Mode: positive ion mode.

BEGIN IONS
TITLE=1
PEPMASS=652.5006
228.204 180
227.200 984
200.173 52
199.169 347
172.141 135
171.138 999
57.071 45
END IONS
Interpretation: Tentatively CCCCCCCCCCCC(=O)OCCOCCOCCOCCOCCOCCOCCOC(=O)CCCCCCC or a related isomer (C34H66O10, [M+NH4]+). Elutes at 18.8 min.
Peaks:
227.200 C14H27O2+
199.169 C12H23O2+
171.138 C10H19O2+
57.071 C4H9+
Possible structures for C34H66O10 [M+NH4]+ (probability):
CCCCCCCCCCCC(=O)OCCOCCOCCOCCOCCOCCOCCOC(=O)CCCCCCC: 0.52
CCCCCCCCCCCC(=O)OCCOCCOCCOCCOCCOCCOCCOC(=O)C(CC)CCCC: 0.21
something else: 0.27

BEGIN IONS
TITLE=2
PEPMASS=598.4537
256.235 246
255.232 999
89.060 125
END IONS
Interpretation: [M+NH4]+ of C30H60O10; probably CCCCCCCCCCCCCC(=O)OCCOCCOCCOCCOCCOCCOCCOCCO or a near isomer. Class: Fatty Acyls. Elutes at 18.6 min.
Peaks:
255.232 C16H31O2+
89.060 C4H9O2+
Possible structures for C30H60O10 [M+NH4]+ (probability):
CCCCCCCCCCCCCC(=O)OCCOCCOCCOCCOCCOCCOCCOCCO: 0.74
something else: 0.26

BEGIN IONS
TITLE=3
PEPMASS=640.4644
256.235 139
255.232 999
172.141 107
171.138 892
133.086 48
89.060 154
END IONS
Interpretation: Tentatively CCCCCCCCC(=O)OCCOCCOCCOCCOCCOCCOCCOCCOC(=O)CCCCCC or a related isomer (C32H62O11, [M+NH4]+). Elutes at 18.5 min.
Peaks:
255.232 C16H31O2+
171.138 C10H19O2+
89.060 C4H9O2+

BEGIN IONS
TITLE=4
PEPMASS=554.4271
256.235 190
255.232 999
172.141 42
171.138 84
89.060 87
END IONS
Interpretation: [M+NH4]+ of C28H56O9; probably CCCCCCCCCCCCCC(=O)OCCOCCOCCOCCOCCOCCOCCO or a near isomer. Elutes at 18.8 min.
Peaks:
255.232 C16H31O2+
171.138 C10H19O2+
89.060 C4H9O2+
Possible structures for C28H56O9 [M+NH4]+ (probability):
CCCCCCCCCCCCCC(=O)OCCOCCOCCOCCOCCOCCOCCO: 0.74
something else: 0.26

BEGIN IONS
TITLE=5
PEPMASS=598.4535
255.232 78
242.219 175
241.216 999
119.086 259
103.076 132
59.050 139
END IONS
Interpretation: Ion formula probably C30H64NO10+. The call may need more than this one scan. Elutes at 18.9 min.
Peaks:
255.232 C16H31O2+
241.216 C15H29O2+
119.086 C9H11+
103.076 C5H11O2+
59.050 C3H7O+

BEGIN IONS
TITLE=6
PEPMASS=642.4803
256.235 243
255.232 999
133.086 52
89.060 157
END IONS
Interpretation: Tentatively CCCCCCCCCCCCCC(=O)OCCOCCOCCOCCOCCOCCOCCOCCOCCO or a related isomer (C32H64O11, [M+NH4]+). Elutes at 18.6 min.
Peaks:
255.232 C16H31O2+
89.060 C4H9O2+
Possible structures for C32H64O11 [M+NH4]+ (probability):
CCCCCCCCCCCCCC(=O)OCCOCCOCCOCCOCCOCCOCCOCCOCCO: 0.69
something else: 0.31

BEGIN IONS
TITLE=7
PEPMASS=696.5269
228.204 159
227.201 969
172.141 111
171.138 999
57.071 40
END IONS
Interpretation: Tentatively CCCCCCCCCCCC(=O)OCCOCCOCCOCCOCCOCCOCCOCCOC(=O)CCCCCCC or a related isomer (C36H70O11, [M+NH4]+). Elutes at 18.7 min.
Peaks:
227.201 C14H27O2+
171.138 C10H19O2+
57.071 C4H9+
Possible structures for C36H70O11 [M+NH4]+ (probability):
CCCCCCCCCCCC(=O)OCCOCCOCCOCCOCCOCCOCCOCCOC(=O)CCCCCCC: 0.59
CCCCCCCCCCCC(=O)OCCOCCOCCOCCOCCOCCOCCOCCOC(=O)C(CC)CCCC: 0.13
something else: 0.28

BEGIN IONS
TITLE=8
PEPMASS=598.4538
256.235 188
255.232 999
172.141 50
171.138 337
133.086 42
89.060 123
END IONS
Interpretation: [M+NH4]+ of C30H60O10; probably CCCCCCCCCCCCCC(=O)OCCOCCOCCOCCOCCOCCOCCOCCO or a near isomer. Class: Fatty Acyls. Elutes at 18.6 min.
Peaks:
255.232 C16H31O2+
171.138 C10H19O2+
89.060 C4H9O2+
Possible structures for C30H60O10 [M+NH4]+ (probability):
CCCCCCCCCCCCCC(=O)OCCOCCOCCOCCOCCOCCOCCOCCO: 0.72
something else: 0.28

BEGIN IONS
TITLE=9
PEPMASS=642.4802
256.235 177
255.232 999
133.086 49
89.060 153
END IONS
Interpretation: [M+NH4]+ of C32H64O11; probably CCCCCCCCCCCCCC(=O)OCCOCCOCCOCCOCCOCCOCCOCCOCCO or a near isomer. Class: Fatty Acyls. Elutes at 18.6 min.
Peaks:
255.232 C16H31O2+
89.060 C4H9O2+
Possible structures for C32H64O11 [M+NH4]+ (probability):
CCCCCCCCCCCCCC(=O)OCCOCCOCCOCCOCCOCCOCCOCCOCCO: 0.73
something else: 0.27

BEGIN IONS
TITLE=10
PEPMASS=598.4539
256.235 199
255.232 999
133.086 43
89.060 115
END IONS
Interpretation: [M+NH4]+ of C30H60O10; probably CCCCCCCCCCCCCC(=O)OCCOCCOCCOCCOCCOCCOCCOCCO or a near isomer. Elutes at 18.7 min.
Peaks:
255.232 C16H31O2+
89.060 C4H9O2+
Possible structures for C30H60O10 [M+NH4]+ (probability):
CCCCCCCCCCCCCC(=O)OCCOCCOCCOCCOCCOCCOCCOCCO: 0.74
something else: 0.26

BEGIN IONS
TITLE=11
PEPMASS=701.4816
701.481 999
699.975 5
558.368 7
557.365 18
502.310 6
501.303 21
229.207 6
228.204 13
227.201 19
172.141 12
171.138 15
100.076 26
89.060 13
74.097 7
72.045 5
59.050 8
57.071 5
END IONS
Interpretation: Reads as siloxane background ion. A better scan would help confirm this. Elutes at 18.6 min.

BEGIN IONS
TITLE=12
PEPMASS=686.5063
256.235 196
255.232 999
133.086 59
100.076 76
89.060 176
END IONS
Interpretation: Tentatively CCCCCCCCCCCCCC(=O)OCCOCCOCCOCCOCCOCCOCCOCCOCCOCCO or a related isomer (C34H68O12, [M+NH4]+). Elutes at 18.5 min.
Peaks:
255.232 C16H31O2+
89.060 C4H9O2+
Possible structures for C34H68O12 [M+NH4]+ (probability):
CCCCCCCCCCCCCC(=O)OCCOCCOCCOCCOCCOCCOCCOCCOCCOCCO: 0.63
something else: 0.37

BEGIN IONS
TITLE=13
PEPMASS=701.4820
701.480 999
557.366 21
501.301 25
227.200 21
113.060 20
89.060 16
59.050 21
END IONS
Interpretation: Composition C36H70NaO11+; not identified further. Class: Fatty Acyls. Another ion of the same compound would help confirm this. Elutes at 18.7 min.
Peaks:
701.480 C36H70NaO11+ precursor
557.366 C28H54NaO9+
113.060 C6H9O2+
89.060 C4H9O2+
59.050 C3H7O+

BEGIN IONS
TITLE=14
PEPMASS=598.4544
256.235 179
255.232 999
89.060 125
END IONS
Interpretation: [M+NH4]+ of C30H60O10; probably CCCCCCCCCCCCCC(=O)OCCOCCOCCOCCOCCOCCOCCOCCO or a near isomer. Elutes at 18.7 min.
Peaks:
255.232 C16H31O2+
89.060 C4H9O2+
Possible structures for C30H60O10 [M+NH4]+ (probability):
CCCCCCCCCCCCCC(=O)OCCOCCOCCOCCOCCOCCOCCOCCO: 0.74
something else: 0.26

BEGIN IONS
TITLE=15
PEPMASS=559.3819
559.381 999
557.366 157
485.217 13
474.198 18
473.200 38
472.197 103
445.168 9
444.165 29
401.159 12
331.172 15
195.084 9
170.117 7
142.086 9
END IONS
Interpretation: Composition C28H56NaO9+; not identified further. Another ion of the same compound would help confirm this. Elutes at 18.8 min.

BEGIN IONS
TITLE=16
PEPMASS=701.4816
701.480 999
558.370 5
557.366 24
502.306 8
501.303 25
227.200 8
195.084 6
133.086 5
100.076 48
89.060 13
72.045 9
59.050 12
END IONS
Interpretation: Composition C36H70NaO11+; not identified further. Another ion of the same compound would help confirm this. Elutes at 18.6 min.
Peaks:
701.480 C36H70NaO11+ precursor
557.366 C28H54NaO9+
501.303 C24H46NaO9+
227.200 C14H27O2+
89.060 C4H9O2+
59.050 C3H7O+

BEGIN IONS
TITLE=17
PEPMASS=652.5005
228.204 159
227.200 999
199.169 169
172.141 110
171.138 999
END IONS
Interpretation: Tentatively CCCCCCCCCCCC(=O)OCCOCCOCCOCCOCCOCCOCCOC(=O)CCCCCCC or a related isomer (C34H66O10, [M+NH4]+). Class: Fatty Acyls. Elutes at 18.9 min.
Peaks:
227.200 C14H27O2+
199.169 C12H23O2+
171.138 C10H19O2+
Possible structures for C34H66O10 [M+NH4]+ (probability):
CCCCCCCCCCCC(=O)OCCOCCOCCOCCOCCOCCOCCOC(=O)CCCCCCC: 0.52
CCCCCCCCCCCC(=O)OCCOCCOCCOCCOCCOCCOCCOC(=O)C(CC)CCCC: 0.21
something else: 0.27

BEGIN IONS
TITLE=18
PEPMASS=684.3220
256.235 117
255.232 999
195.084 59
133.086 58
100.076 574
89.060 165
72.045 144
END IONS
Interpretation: Small ions: 100.076 C5H10NO+, 89.060 C4H9O2+, 72.045 C3H6NO+. Possible markers: 89.060 (polyethylene glycol unit). Ranked ion formulas (unconfirmed): C33H50NO14+, score 0.36. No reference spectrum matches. Elutes at 18.4 min.

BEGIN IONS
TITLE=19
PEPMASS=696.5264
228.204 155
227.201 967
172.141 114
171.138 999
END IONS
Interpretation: Tentatively CCCCCCCCCCCC(=O)OCCOCCOCCOCCOCCOCCOCCOCCOC(=O)CCCCCCC or a related isomer (C36H70O11, [M+NH4]+). Elutes at 18.6 min.
Peaks:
227.201 C14H27O2+
171.138 C10H19O2+
Possible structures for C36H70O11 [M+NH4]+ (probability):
CCCCCCCCCCCC(=O)OCCOCCOCCOCCOCCOCCOCCOCCOC(=O)CCCCCCC: 0.59
CCCCCCCCCCCC(=O)OCCOCCOCCOCCOCCOCCOCCOCCOC(=O)C(CC)CCCC: 0.13
something else: 0.28

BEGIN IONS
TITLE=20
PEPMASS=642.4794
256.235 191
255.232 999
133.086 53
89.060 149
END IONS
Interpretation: Tentatively CCCCCCCCCCCCCC(=O)OCCOCCOCCOCCOCCOCCOCCOCCOCCO or a related isomer (C32H64O11, [M+NH4]+). Elutes at 18.6 min.
Peaks:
255.232 C16H31O2+
89.060 C4H9O2+
Possible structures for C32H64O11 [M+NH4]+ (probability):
CCCCCCCCCCCCCC(=O)OCCOCCOCCOCCOCCOCCOCCOCCOCCO: 0.69
something else: 0.31

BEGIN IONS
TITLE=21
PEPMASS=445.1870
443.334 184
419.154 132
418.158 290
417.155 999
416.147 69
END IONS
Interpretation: Mass differences fit C2H4 to 417.155. Ranked ion formulas (unconfirmed): C24H29O8+, score 0.66. The first would be C24H28O8 as [M+H]+. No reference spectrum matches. Elutes at 18.7 min.

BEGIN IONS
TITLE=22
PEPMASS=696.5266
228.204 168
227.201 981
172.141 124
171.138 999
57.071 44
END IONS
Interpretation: Tentatively CCCCCCCCCCCC(=O)OCCOCCOCCOCCOCCOCCOCCOCCOC(=O)CCCCCCC or a related isomer (C36H70O11, [M+NH4]+). Class: Fatty Acyls. Elutes at 18.7 min.
Peaks:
227.201 C14H27O2+
171.138 C10H19O2+
57.071 C4H9+
Possible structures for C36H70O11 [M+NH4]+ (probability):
CCCCCCCCCCCC(=O)OCCOCCOCCOCCOCCOCCOCCOCCOC(=O)CCCCCCC: 0.58
CCCCCCCCCCCC(=O)OCCOCCOCCOCCOCCOCCOCCOCCOC(=O)C(CC)CCCC: 0.13
something else: 0.29

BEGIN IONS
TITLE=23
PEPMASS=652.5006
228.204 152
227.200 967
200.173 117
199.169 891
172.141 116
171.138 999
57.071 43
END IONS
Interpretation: Tentatively CCCCCCCCCCCC(=O)OCCOCCOCCOCCOCCOCCOCCOC(=O)CCCCCCC or a related isomer (C34H66O10, [M+NH4]+). Elutes at 18.8 min.
Peaks:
227.200 C14H27O2+
199.169 C12H23O2+
171.138 C10H19O2+
57.071 C4H9+
Possible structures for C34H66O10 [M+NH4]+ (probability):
CCCCCCCCCCCC(=O)OCCOCCOCCOCCOCCOCCOCCOC(=O)CCCCCCC: 0.51
CCCCCCCCCCCC(=O)OCCOCCOCCOCCOCCOCCOCCOC(=O)C(CC)CCCC: 0.21
something else: 0.28

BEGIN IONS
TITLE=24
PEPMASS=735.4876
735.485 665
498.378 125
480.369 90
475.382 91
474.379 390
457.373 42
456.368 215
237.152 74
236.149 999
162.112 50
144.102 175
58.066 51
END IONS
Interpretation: Composition C36H72NaO13+; not identified further. Another ion of the same compound would help confirm this. Elutes at 18.5 min.

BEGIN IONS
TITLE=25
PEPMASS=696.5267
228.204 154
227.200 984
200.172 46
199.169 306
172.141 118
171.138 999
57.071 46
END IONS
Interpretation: Tentatively CCCCCCCCCCCC(=O)OCCOCCOCCOCCOCCOCCOCCOCCOC(=O)CCCCCCC or a related isomer (C36H70O11, [M+NH4]+). Elutes at 18.5 min.
Peaks:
227.200 C14H27O2+
199.169 C12H23O2+
171.138 C10H19O2+
57.071 C4H9+
Possible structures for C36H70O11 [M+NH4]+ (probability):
CCCCCCCCCCCC(=O)OCCOCCOCCOCCOCCOCCOCCOCCOC(=O)CCCCCCC: 0.59
CCCCCCCCCCCC(=O)OCCOCCOCCOCCOCCOCCOCCOCCOC(=O)C(CC)CCCC: 0.13
something else: 0.28

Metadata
Species: Theonella swinhoei
Mass spectrometer: Q Exactive
Sample: strain: yellow chemotype
Project: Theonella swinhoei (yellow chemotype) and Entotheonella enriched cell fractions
